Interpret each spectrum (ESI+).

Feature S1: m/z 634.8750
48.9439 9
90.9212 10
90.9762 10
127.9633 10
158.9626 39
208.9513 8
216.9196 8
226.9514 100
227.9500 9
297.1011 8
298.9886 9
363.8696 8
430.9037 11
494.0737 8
Likely inorganic or metal-containing ion. A better scan would help confirm this. RT = 793 s

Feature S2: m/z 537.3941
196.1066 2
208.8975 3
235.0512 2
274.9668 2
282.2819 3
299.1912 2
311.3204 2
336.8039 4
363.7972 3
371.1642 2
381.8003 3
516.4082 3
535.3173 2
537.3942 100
Best ion formula, uncertain: C35H53O4+. RT = 784 s

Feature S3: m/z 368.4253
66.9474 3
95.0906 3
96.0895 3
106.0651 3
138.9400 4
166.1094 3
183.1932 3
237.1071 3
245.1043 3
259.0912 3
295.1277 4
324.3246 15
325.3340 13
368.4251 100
Best ion formula, uncertain: C25H54N+. A better scan would help confirm this. RT = 788 s

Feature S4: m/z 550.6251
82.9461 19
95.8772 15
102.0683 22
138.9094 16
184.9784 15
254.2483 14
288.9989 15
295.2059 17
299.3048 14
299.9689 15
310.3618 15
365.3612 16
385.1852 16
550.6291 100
Best ion formula, uncertain: C38H80N+. A better scan would help confirm this. Some main peaks are unassigned, so the spectrum may be mixed. RT = 745 s

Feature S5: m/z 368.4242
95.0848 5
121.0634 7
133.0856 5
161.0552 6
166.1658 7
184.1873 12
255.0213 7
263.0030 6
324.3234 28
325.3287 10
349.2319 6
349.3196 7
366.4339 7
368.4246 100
Best ion formula, uncertain: C25H54N+. A better scan would help confirm this. RT = 694 s

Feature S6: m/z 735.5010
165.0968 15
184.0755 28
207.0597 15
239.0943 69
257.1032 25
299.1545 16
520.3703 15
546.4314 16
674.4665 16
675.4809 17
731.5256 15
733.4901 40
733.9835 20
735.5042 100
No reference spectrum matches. Formula: undetermined. Neutral losses: C2H4O2 to 675.4809. RT = 670 s

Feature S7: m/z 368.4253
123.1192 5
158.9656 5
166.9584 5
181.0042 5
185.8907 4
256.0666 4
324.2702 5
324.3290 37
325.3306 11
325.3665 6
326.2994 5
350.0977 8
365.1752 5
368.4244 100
Best ion formula, uncertain: C25H54N+. A better scan would help confirm this. RT = 757 s

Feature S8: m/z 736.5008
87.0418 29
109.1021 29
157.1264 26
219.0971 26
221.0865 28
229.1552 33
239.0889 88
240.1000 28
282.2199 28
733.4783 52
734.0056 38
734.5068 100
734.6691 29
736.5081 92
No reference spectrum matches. Formula: undetermined. Fragments with one fitting formula: 109.1021 C8H13+. RT = 669 s

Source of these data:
Species: Mus musculus
Instrument: maXis
This injection: method: extraction ethanol-water (9:1); C18 positive ESI; health: healthy; sex: female; genotype: specific pathogen free; extract: ethanol-water (9:1)
Title: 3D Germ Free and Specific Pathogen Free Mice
Tags: mouse
Accession: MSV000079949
